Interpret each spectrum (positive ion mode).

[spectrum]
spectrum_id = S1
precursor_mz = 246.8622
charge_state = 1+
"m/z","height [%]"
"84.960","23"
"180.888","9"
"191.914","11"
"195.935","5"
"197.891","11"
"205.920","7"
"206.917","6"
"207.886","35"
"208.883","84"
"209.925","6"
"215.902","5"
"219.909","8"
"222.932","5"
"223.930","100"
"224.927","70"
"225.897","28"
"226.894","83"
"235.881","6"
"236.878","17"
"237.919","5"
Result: Likely inorganic or metal-containing ion. Confidence 0.65. Eluted at 0.0 min.

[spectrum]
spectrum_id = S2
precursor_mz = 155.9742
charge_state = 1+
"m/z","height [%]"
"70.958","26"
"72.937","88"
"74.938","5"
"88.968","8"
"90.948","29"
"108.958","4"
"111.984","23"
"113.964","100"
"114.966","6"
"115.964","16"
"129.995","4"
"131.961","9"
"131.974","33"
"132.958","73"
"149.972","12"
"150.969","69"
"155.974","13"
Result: Likely inorganic or metal-containing ion. Confidence 0.80. Eluted at 0.0 min.

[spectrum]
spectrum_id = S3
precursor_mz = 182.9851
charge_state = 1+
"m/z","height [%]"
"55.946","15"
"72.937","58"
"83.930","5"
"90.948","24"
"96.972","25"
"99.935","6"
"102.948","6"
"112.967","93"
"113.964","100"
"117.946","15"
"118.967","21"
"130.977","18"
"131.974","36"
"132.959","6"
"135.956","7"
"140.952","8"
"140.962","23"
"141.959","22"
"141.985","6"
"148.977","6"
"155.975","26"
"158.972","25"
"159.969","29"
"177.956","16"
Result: Likely inorganic or metal-containing ion. Confidence 0.65. Eluted at 0.1 min.

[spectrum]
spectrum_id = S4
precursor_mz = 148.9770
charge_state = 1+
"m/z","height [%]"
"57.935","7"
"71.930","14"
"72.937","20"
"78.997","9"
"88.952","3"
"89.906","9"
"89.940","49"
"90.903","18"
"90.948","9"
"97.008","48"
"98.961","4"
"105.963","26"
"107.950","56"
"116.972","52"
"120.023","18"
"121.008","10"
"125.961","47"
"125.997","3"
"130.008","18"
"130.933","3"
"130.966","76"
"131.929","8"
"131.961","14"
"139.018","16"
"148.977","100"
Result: Likely inorganic or metal-containing ion. Confidence 0.80. Eluted at 0.1 min.

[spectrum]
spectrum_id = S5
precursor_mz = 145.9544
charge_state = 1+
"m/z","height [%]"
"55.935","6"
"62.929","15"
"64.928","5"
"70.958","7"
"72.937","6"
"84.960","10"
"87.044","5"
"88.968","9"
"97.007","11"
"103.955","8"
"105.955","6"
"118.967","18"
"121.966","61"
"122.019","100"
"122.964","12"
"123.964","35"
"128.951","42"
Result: Likely inorganic or metal-containing ion. Confidence 0.80. Eluted at 0.1 min.

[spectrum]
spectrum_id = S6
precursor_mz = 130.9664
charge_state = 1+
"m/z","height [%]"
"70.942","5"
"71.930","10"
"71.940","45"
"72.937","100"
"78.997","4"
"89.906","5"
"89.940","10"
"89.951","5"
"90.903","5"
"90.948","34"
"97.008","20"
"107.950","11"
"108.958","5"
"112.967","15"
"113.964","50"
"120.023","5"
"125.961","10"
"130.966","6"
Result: Likely inorganic or metal-containing ion. Confidence 0.80. Eluted at 0.1 min.

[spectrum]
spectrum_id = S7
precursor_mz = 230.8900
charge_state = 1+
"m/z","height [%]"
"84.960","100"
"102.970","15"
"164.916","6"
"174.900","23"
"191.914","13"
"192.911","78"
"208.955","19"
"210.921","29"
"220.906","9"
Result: Likely inorganic or metal-containing ion. Confidence 0.80. Eluted at 0.1 min.

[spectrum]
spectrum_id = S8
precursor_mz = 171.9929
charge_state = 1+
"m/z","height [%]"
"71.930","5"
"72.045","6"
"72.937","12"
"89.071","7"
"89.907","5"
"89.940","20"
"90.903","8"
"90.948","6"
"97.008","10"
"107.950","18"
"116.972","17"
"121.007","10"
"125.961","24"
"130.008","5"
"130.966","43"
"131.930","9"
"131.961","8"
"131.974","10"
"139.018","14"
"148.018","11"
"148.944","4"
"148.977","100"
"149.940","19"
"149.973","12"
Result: Likely inorganic or metal-containing ion. This scan alone may not settle the call. Confidence 0.78. Eluted at 0.1 min.

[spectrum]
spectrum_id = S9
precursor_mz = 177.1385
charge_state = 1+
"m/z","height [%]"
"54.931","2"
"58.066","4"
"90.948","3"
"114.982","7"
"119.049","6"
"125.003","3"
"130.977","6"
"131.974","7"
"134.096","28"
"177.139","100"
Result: C11H17N2+; most likely C11H16N2 as [M+H]+. No structure assigned. Eluted at 0.1 min.

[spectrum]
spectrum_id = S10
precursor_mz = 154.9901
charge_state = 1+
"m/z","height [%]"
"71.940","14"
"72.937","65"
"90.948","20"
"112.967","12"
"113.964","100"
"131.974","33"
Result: Likely inorganic or metal-containing ion. Confidence 0.80. Eluted at 0.1 min.

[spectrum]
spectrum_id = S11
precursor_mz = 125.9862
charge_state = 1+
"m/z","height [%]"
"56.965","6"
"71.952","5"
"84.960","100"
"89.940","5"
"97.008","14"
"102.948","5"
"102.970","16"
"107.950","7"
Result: Likely inorganic or metal-containing ion. Confidence 0.80. Eluted at 0.1 min.

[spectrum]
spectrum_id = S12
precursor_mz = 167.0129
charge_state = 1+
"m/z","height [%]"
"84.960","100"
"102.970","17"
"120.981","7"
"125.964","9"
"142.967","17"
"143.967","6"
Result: Likely inorganic or metal-containing ion. Confidence 0.80. Eluted at 0.1 min.

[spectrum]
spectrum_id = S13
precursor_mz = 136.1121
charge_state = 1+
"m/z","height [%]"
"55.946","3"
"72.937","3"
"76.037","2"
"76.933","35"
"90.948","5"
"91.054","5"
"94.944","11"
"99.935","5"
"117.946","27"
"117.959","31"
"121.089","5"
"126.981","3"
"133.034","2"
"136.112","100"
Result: The ion is C9H14N+. Eluted at 0.2 min.

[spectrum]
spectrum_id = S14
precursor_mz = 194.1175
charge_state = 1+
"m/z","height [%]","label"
"58.066","25","C3H8N+ loss of C8H8O2"
"71.940","12",""
"71.952","3",""
"111.969","3",""
"112.967","38",""
"130.978","16",""
"135.044","67","C8H7O2+ loss of C3H9N"
"136.047","3",""
"138.066","26",""
"194.117","100","C11H16NO2+ (precursor)"
Result: C11H16NO2+; most likely C11H16NO2 as [M]+. No structure assigned. Confidence 0.71. Eluted at 0.2 min.
Chance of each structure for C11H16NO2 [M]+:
- 0.31 (4-carboxyphenyl)methyl-trimethylazanium, C[N+](C)(C)Cc1ccc(C(=O)O)cc1
- 0.69 not listed

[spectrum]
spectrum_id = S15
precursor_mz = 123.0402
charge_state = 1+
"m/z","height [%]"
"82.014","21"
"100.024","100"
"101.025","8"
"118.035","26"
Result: Reads as magnesium adduct ion (MgC4H7N2O+). Confidence 0.89. Eluted at 0.2 min.

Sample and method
Species: Rattus
Mass spectrometer: Q Exactive
Preparation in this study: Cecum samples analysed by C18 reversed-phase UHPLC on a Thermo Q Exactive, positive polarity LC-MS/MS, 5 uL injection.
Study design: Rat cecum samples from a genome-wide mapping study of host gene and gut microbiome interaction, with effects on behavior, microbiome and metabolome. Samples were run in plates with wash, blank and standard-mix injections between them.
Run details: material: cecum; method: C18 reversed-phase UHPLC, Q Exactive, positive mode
Dataset: SEED - Rat Cecum
